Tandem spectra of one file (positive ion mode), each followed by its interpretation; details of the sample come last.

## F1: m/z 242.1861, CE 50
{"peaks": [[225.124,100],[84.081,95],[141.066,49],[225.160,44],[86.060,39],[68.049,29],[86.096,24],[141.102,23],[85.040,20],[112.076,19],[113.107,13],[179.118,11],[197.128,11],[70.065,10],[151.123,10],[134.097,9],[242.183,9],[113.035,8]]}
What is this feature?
Ion C12H24N3O2+, likely [M+H]+ of C12H23N3O2; structure open. The spectrum may be mixed. Elutes at 508 s.
Ranked candidates for C12H23N3O2 [M+H]+: 3-(4-aminobutyl)-6-(2-methylpropyl)piperazine-2,5-dione, CC(C)CC1NC(=O)C(CCCCN)NC1=O, p=29% | 3-(4-aminobutyl)-6-[(2S)-butan-2-yl]piperazine-2,5-dione, CCC(C)C1NC(=O)C(CCCCN)NC1=O (in silico), p=9% | not listed, p=62%
Annotated peaks: 225.160 C12H21N2O2+ | 197.128 C10H17N2O2+ | 179.118 C10H15N2O+ | 151.123 C9H15N2+ | 141.102 C7H13N2O+ | 141.066 C6H9N2O2+ | 134.097 C9H12N+ | 113.107 C6H13N2+ | 113.035 C4H5N2O2+ | 112.076 C6H10NO+ | 86.096 C5H12N+ | 86.060 C4H8NO+ | 85.040 C3H5N2O+ | 84.081 C5H10N+ | 70.065 C4H8N+ | 68.049 C4H6N+

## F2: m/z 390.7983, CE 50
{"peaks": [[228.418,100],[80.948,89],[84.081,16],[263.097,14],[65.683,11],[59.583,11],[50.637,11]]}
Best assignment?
Likely inorganic or metal-containing ion. This scan alone may not settle the call. Elutes at 508 s.

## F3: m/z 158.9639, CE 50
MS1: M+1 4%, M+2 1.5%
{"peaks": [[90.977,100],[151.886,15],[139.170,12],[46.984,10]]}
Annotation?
Likely inorganic or metal-containing ion. Elutes at 509 s.

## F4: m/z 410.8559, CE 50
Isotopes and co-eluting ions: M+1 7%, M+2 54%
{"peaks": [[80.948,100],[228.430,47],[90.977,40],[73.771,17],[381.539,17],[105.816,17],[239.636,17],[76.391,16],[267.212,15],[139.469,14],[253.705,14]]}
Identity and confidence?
Likely inorganic or metal-containing ion. This scan alone may not settle the call. Elutes at 509 s.

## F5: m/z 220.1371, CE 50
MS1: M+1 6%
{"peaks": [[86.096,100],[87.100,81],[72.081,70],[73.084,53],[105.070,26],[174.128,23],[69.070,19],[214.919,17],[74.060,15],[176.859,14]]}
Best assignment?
Ion C9H19N2O4+, likely [M+H]+ of C9H18N2O4; structure open. Class: Carboxylic acids and derivatives. What was isolated is the M+1 isotope of that ion. Elutes at 509 s.

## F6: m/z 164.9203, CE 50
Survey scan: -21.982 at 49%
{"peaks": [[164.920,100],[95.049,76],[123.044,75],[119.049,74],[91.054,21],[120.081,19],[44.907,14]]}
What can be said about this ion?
No formula scored well. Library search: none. Elutes at 509 s.

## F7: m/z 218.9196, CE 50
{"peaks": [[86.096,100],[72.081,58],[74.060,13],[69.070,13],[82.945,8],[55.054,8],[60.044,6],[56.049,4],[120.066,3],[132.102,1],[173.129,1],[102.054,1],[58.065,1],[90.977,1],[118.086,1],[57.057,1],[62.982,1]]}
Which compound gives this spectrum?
No formula scored well. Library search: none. The spectrum may be mixed. Elutes at 509 s.

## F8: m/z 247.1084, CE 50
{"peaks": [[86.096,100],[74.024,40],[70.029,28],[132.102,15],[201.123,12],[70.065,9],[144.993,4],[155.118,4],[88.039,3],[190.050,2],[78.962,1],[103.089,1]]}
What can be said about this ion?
Ion C8H20N2NaO3S+, likely [M+Na]+ of C8H20N2O3S; structure open. Class: Organic sulfonic acids and derivatives. This scan alone may not settle the call. The spectrum may be mixed. Elutes at 510 s.
Ranked candidates for C8H20N2O3S [M+Na]+: 3-[3-aminopropyl(dimethyl)azaniumyl]propane-1-sulfonate, C[N+](C)(CCCN)CCCS(=O)(=O)[O-], p=26% | not listed, p=74%
Annotated peaks: 155.118 C8H15N2O+ | 144.993 C3H6NaO3S+ | 132.102 C6H14NO2+ | 86.096 C5H12N+ | 74.024 C2H4NO2+ | 70.065 C4H8N+ | 70.029 C3H4NO+

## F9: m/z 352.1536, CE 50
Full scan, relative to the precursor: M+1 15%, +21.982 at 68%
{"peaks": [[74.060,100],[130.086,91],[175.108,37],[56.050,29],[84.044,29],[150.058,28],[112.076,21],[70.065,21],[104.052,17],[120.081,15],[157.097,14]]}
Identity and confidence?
Tentatively Thr-Thr-Met, CSCCC(NC(=O)C(NC(=O)C(N)C(C)O)C(C)O)C(=O)O or a related isomer (C13H25N3O6S, [M+H]+). Elutes at 510 s.
Ranked candidates for C13H25N3O6S [M+H]+: Thr-Thr-Met, CSCCC(NC(=O)C(NC(=O)C(N)C(C)O)C(C)O)C(=O)O, p=32% | not listed, p=68%
Annotated peaks: 175.108 C7H15N2O3+ | 157.097 C7H13N2O2+ | 150.058 C5H12NO2S+ | 130.086 C6H12NO2+ | 120.081 C8H10N+ | 112.076 C6H10NO+ | 104.052 C4H10NS+ | 84.044 C4H6NO+ | 74.060 C3H8NO+ | 70.065 C4H8N+ | 56.050 C3H6N+

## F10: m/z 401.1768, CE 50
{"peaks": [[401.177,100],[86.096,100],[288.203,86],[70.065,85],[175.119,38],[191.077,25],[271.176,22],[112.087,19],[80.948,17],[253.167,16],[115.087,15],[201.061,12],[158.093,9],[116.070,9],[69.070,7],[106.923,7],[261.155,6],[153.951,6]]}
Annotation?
Low-mass fragments fit 158.093 C6H12N3O2+, 115.087 C5H11N2O+, 112.087 C5H10N3+, 86.096 C5H12N+, 70.065 C4H8N+, 69.070 C5H9+. Often a marker: 86.096 (leucine or isoleucine immonium), 70.065 (proline immonium); isomers are possible. No formula scored well. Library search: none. The spectrum may be mixed. Elutes at 510 s.

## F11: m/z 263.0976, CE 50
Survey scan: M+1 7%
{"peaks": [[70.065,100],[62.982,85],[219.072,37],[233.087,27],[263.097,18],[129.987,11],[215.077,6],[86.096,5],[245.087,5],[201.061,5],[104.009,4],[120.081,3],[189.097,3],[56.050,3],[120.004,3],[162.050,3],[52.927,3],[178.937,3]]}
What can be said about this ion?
Precursor loses CH2O to 233.087. Low-mass fragments fit 70.065 C4H8N+. Often a marker: 70.065 (proline immonium); isomers are possible. No formula scored well. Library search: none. Elutes at 511 s.

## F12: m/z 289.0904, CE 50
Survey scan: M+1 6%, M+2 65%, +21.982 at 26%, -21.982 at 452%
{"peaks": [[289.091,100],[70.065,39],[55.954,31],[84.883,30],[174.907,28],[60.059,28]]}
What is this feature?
The ion is C11H14N4NaO4+. Another ion of the same compound would help confirm this. Elutes at 512 s.

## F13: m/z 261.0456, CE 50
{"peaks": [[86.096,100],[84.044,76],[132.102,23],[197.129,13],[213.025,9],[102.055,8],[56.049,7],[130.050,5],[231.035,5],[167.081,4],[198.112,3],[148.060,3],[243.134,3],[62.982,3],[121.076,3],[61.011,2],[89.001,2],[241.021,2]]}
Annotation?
Tentative formulas, best first: C9H14N2O3PS+ (73% of fragment height). If right, neutral C9H13N2O3PS, [M+H]+. If C9H14N2O3PS+: main product ions: 86.096 C5H12N+, 56.049 C3H6N+. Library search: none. The spectrum may be mixed. Elutes at 512 s.

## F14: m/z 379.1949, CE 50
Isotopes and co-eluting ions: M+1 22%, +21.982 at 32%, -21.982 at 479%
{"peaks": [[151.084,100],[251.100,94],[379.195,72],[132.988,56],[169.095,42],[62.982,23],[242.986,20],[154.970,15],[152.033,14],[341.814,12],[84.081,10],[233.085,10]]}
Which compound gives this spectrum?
Best ion formula, uncertain: C16H28N4NaO5+. Elutes at 512 s.
Ranked candidates for C16H28N4O5 [M+Na]+: PyroGlu-Val-Lys, CC(C)C(NC(=O)C1CCC(=O)N1)C(=O)NC(CCCCN)C(=O)O, p=21% | not listed, p=79%
Annotated peaks: 379.195 precursor | 251.100 C10H16N2NaO4+ | 233.085 C5H14N4NaO5+ | 169.095 C6H14N2NaO2+ | 154.970 C2N2NaO5+ | 152.033 C5H4N4O2+• | 151.084 C6H12N2NaO+ | 132.988 C2HN2O5+ | 84.081 C5H10N+

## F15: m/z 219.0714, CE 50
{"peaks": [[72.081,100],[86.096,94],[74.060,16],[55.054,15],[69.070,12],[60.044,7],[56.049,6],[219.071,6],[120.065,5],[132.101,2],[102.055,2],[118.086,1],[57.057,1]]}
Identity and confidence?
Low-mass fragments fit 60.044 C2H6NO+. No formula scored well. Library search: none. The spectrum may be mixed. Elutes at 512 s.

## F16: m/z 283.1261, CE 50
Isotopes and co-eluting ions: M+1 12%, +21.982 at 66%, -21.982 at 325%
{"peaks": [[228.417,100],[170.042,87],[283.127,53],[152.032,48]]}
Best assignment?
Ion C11H20N2NaO5+, likely [M+Na]+ of C11H20N2O5; structure open. Class: Carboxylic acids and derivatives. Elutes at 512 s.
Ranked candidates for C11H20N2O5 [M+Na]+: Leu-Glu, CC(C)CC(N)C(=O)NC(CCC(=O)O)C(=O)O, p=12% | Isoleucylglutamate, CCC(C)C(N)C(=O)NC(CCC(=O)O)C(=O)O, p=4% | not listed, p=84%
Annotated peaks: 283.127 precursor | 170.042 C5H9NNaO4+ | 152.032 C5H7NNaO3+

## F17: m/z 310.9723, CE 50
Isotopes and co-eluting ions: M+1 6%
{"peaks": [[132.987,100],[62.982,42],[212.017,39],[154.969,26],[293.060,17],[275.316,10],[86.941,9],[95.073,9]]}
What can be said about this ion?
Likely inorganic or metal-containing ion. Elutes at 513 s.

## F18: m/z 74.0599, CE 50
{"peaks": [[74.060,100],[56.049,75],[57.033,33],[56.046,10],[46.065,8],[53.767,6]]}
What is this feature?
Ion C3H8NO+, likely [M+H]+ of C3H7NO; structure open. Elutes at 513 s.
Ranked candidates for C3H7NO [M+H]+: Propanamide, CCC(N)=O, p=13% | Aminoacetone, CC(=O)CN, p=13% | 3-methyloxiran-2-amine, CC1OC1N, p=5% | 2-aminocyclopropan-1-ol, NC1CC1O, p=4% | 3-Aminopropanal, NCCC=O, p=4% | not listed, p=61%
Annotated peaks: 74.060 precursor | 57.033 C3H5O+ | 56.049 C3H6N+ | 46.065 C2H8N+

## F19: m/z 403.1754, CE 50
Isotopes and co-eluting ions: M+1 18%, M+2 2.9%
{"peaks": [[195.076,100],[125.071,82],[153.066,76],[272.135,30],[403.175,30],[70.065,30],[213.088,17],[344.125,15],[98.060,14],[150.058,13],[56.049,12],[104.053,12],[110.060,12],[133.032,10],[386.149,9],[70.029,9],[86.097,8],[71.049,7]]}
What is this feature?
Tentative formulas, best first: C15H27N6O5S+ (97% of fragment height). If right, neutral C15H26N6O5S, [M+H]+. If C15H27N6O5S+: peaks explained: 386.149 C15H24N5O5S+, 272.135 C10H18N5O4+, 213.088 C10H9N6+, 195.076 C9H11N2O3+, 153.066 C7H9N2O2+, 150.058 C5H12NO2S+, 133.032 C5H9O2S+, 125.071 C6H9N2O+, 110.060 C6H8NO+, 104.053 C4H10NS+, 98.060 C5H8NO+, 86.097 C5H12N+, 71.049 C4H7O+, 70.065 C4H8N+, 70.029 C3H4NO+, 56.049 C3H6N+. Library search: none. Elutes at 514 s.

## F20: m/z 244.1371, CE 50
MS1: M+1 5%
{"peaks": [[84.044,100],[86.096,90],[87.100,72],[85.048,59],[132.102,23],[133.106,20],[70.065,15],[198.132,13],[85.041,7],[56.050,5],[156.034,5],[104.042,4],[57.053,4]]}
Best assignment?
Ion C11H19N2O4+, likely [M+H]+ of C11H18N2O4; structure open. What was isolated is the M+1 isotope of that ion. Elutes at 514 s.

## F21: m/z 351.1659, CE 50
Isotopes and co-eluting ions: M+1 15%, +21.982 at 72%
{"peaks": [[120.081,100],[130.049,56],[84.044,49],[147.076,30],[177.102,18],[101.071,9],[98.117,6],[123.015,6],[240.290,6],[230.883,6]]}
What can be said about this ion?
Likely Gly-Phe-Gln, NCC(=O)NC(Cc1ccccc1)C(=O)NC(CCC(N)=O)C(=O)O or a close isomer (C16H22N4O5, [M+H]+). Class: Carboxylic acids and derivatives. Elutes at 514 s.
Ranked candidates for C16H22N4O5 [M+H]+: Gly-Phe-Gln, NCC(=O)NC(Cc1ccccc1)C(=O)NC(CCC(N)=O)C(=O)O, p=73% | not listed, p=27%
Annotated peaks: 177.102 C10H13N2O+ | 147.076 C5H11N2O3+ | 130.049 C5H8NO3+ | 120.081 C8H10N+ | 101.071 C4H9N2O+ | 84.044 C4H6NO+

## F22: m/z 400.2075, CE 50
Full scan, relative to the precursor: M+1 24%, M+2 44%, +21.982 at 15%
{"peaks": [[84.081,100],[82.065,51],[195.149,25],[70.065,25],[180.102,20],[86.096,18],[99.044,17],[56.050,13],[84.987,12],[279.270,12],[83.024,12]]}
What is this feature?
Tentative formulas, best first: C18H30N3O7+ (87% of fragment height). If right, neutral C18H29N3O7, [M+H]+. If C18H30N3O7+: peaks explained: 195.149 C11H19N2O+, 180.102 C10H14NO2+, 99.044 C5H7O2+, 86.096 C5H12N+, 84.081 C5H10N+, 83.024 C3H3N2O+, 82.065 C5H8N+, 70.065 C4H8N+, 56.050 C3H6N+. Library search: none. Elutes at 514 s.

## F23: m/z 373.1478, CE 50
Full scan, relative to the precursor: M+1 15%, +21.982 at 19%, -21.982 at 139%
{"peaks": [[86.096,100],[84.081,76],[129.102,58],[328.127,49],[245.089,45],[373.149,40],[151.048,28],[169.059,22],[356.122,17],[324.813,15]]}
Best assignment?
Best ion formula, uncertain: C16H22N4NaO5+. Elutes at 514 s.
Annotated peaks: 373.149 precursor | 356.122 C16H19N3NaO5+ | 328.127 C15H19N3NaO4+ | 245.089 C11H14N2NaO3+ | 169.059 C5H10N2NaO3+ | 151.048 C5H8N2NaO2+ | 129.102 C6H13N2O+ | 86.096 C5H12N+ | 84.081 C5H10N+

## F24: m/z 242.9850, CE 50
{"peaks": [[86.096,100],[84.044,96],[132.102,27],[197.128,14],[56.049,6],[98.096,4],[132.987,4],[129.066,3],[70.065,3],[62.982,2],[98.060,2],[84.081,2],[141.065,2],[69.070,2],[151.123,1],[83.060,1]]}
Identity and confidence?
No formula scored well. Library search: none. The spectrum may be mixed. Elutes at 515 s.

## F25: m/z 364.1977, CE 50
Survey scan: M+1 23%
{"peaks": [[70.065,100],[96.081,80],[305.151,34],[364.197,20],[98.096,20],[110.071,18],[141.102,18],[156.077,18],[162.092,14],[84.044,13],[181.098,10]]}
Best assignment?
Ion C17H26N5O4+, likely [M+H]+ of C17H25N5O4; structure open. This scan alone may not settle the call. Elutes at 515 s.
Annotated peaks: 364.197 precursor | 156.077 C6H10N3O2+ | 141.102 C7H13N2O+ | 110.071 C5H8N3+ | 98.096 C6H12N+ | 96.081 C6H10N+ | 84.044 C4H6NO+ | 70.065 C4H8N+

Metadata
Sample origin: Escherichia coli
Acquired on: Thermo Orbitrap Exploris 240
Treatment: untreated growth control
Time: 0 h
Strain: clinical isolate
Material: culture supernatant
Study: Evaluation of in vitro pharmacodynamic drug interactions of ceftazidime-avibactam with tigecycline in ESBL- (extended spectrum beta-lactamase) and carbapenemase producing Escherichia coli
